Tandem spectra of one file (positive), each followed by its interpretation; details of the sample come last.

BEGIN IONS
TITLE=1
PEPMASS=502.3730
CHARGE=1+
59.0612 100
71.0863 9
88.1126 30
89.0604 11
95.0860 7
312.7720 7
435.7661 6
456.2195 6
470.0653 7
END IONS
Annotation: The ion is C27H52NO7+. This scan alone may not settle the call. Some main peaks are unassigned, so the spectrum may be mixed. tR 5.5 min.

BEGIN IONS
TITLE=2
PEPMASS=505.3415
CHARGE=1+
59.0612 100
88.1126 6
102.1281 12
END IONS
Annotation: By mass alone: 102.1281 C6H16N+, 88.1126 C5H14N+, 59.0612 C2H7N2+. Ranked ion formulas (unconfirmed): C32H45N2O3+ 0.26. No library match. tR 6.5 min.

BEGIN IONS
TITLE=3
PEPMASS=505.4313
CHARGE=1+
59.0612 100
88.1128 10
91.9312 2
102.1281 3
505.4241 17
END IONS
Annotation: By mass alone: 88.1128 C5H14N+, 59.0612 C2H7N2+. Formula: undetermined. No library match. tR 7.3 min.

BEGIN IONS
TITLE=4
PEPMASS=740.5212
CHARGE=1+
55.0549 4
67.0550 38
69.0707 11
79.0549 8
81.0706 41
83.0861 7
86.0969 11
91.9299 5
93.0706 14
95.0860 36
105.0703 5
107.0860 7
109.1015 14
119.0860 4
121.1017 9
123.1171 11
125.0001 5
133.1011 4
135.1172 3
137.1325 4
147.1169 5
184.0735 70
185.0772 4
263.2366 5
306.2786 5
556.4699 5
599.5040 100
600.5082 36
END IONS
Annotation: Tentative composition C41H75NO8P+. Likely class: Glycerophospholipids. tR 12.0 min.
Peaks: 55.0549 C4H7+; 67.0550 C5H7+; 69.0707 C5H9+; 79.0549 C6H7+; 81.0706 C6H9+; 83.0861 C6H11+; 86.0969 C5H12N+; 93.0706 C7H9+; 95.0860 C7H11+; 105.0703 C8H9+; 107.0860 C8H11+; 109.1015 C8H13+; 119.0860 C9H11+; 121.1017 C9H13+; 123.1171 C9H15+; 125.0001 C2H6O4P+; 133.1011 C10H13+; 137.1325 C10H17+; 147.1169 C11H15+; 263.2366 C18H31O+; 306.2786 C20H36NO+; 599.5040 C39H67O4+

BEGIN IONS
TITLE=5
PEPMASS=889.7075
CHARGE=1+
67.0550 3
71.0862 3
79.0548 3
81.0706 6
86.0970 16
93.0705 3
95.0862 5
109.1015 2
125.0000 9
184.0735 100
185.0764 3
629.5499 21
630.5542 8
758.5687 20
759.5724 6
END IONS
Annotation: By mass alone: 86.0970 C5H12N+, 81.0706 C6H9+. Formula: undetermined. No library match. tR 12.4 min.

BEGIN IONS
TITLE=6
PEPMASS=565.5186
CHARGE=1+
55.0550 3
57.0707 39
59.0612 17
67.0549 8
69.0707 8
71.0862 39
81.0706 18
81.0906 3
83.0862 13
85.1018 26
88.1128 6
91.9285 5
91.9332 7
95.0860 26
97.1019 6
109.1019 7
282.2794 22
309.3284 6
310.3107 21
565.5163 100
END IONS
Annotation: By mass alone: 109.1019 C8H13+, 97.1019 C7H13+, 95.0860 C7H11+, 88.1128 C5H14N+, 85.1018 C6H13+, 83.0862 C6H11+, 81.0706 C6H9+, 71.0862 C5H11+, 69.0707 C5H9+, 67.0549 C5H7+, 59.0612 C2H7N2+, 57.0707 C4H9+, 55.0550 C4H7+. Formula: undetermined. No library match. tR 14.2 min.

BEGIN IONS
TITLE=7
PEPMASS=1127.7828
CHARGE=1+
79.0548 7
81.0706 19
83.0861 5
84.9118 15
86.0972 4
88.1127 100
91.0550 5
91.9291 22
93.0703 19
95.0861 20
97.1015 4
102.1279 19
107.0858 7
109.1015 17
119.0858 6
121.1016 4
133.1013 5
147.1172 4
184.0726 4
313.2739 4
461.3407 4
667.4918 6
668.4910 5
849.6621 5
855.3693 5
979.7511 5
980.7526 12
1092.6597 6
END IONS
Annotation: By mass alone: 119.0858 C9H11+, 109.1015 C8H13+, 107.0858 C8H11+, 102.1279 C6H16N+, 95.0861 C7H11+, 93.0703 C7H9+, 91.0550 C7H7+, 88.1127 C5H14N+, 81.0706 C6H9+, 79.0548 C6H7+. Formula: undetermined. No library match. tR 14.3 min.

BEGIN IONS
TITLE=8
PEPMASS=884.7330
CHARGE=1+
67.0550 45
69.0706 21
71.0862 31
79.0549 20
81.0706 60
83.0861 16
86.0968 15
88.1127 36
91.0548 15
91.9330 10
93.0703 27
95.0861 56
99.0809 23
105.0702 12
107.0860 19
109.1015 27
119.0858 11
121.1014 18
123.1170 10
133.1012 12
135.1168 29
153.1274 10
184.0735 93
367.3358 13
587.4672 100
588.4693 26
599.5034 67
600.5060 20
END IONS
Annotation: By mass alone: 123.1170 C9H15+, 121.1014 C9H13+, 119.0858 C9H11+, 109.1015 C8H13+, 107.0860 C8H11+, 105.0702 C8H9+, 95.0861 C7H11+, 93.0703 C7H9+, 91.0548 C7H7+, 88.1127 C5H14N+, 86.0968 C5H12N+, 83.0861 C6H11+, 81.0706 C6H9+, 79.0549 C6H7+, 71.0862 C5H11+, 69.0706 C5H9+, 67.0550 C5H7+. Often a marker: 91.0548 (benzyl or tropylium); isomers are possible. Formula: undetermined. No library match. tR 14.4 min.

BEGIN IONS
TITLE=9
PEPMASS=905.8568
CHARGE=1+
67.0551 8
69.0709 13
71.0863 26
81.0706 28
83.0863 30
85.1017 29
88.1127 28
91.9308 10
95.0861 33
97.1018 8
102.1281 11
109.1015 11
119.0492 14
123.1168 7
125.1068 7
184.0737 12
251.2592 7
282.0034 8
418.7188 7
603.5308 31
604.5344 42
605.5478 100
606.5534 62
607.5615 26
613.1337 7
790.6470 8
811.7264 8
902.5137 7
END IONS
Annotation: Tentative composition C57H113N2O5+. This ion alone may not settle the call. tR 17.5 min.

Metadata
Species: Homo sapiens
Acquired on: Q-Exactive
Preparation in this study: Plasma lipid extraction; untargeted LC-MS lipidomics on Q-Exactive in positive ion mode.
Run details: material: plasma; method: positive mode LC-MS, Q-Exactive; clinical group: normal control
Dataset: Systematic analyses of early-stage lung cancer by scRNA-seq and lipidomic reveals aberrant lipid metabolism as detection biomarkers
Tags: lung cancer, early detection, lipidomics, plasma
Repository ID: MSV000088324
